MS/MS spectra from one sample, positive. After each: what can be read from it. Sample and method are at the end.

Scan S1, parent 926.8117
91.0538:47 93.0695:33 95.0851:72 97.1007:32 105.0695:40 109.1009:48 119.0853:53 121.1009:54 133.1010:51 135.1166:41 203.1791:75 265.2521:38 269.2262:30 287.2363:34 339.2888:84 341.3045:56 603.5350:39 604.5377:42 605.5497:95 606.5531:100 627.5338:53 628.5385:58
Ion formula C59H108NO6+; adduct and structure open. Class: Glycerolipids. Observed at 27.8 min.
Fragment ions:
m/z 628.5385 C41H72O4+•
m/z 627.5338 C41H71O4+
m/z 605.5497 C39H73O4+
m/z 603.5350 C39H71O4+
m/z 341.3045 C21H41O3+
m/z 339.2888 C21H39O3+
m/z 287.2363 C20H31O+
m/z 269.2262 C20H29+
m/z 265.2521 C18H33O+
m/z 203.1791 C15H23+
m/z 135.1166 C10H15+
m/z 133.1010 C10H13+
m/z 121.1009 C9H13+
m/z 119.0853 C9H11+
m/z 109.1009 C8H13+
m/z 105.0695 C8H9+
m/z 97.1007 C7H13+
m/z 95.0851 C7H11+
m/z 93.0695 C7H9+
m/z 91.0538 C7H7+

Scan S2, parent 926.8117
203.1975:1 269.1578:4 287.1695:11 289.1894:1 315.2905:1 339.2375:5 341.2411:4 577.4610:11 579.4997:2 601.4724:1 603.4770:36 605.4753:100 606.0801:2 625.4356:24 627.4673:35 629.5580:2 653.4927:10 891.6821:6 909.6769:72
Tentative composition C59H108NO6+. Observed at 27.8 min.

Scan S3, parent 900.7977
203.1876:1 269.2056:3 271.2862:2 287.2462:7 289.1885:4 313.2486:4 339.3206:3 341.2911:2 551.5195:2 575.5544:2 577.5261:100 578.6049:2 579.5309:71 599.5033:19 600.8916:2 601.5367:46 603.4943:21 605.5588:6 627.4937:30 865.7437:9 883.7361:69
Tentative composition C57H106NO6+. Observed at 27.8 min.

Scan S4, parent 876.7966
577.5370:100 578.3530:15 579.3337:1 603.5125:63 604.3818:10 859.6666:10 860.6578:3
Tentative composition C55H106NO6+. Observed at 27.8 min.

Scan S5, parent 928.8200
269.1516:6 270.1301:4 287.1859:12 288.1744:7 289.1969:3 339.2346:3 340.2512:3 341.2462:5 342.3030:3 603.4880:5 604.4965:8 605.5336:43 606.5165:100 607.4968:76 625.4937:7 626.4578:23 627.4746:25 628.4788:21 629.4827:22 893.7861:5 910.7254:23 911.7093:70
Ion formula C59H108NO6+; adduct and structure open. The selected precursor is its M+2 isotope peak. Observed at 27.8 min.

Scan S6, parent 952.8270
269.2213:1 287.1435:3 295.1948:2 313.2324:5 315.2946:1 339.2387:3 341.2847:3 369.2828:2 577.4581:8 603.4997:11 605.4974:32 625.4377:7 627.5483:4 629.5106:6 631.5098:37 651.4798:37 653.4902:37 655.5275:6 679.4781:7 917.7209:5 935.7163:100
Tentative composition C61H110NO6+. Some main peaks are unassigned, so the spectrum may be mixed. Observed at 27.8 min.

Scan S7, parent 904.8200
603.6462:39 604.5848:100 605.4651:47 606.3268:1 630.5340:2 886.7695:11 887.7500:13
Tentative composition C57H108NO6+. The selected precursor is its M+2 isotope peak. Observed at 27.8 min.

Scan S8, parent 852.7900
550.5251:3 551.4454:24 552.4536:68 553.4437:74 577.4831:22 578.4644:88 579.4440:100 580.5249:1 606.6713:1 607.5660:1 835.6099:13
Tentative composition C53H104NO6+. The selected precursor is its M+2 isotope peak. Observed at 27.9 min.

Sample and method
Sample origin: Homo sapiens
Mass spectrometer: LTQ Velos ETD
Clinical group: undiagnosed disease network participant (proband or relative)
Material: blood plasma
Method: LC-MS/MS lipidomics positive mode
Data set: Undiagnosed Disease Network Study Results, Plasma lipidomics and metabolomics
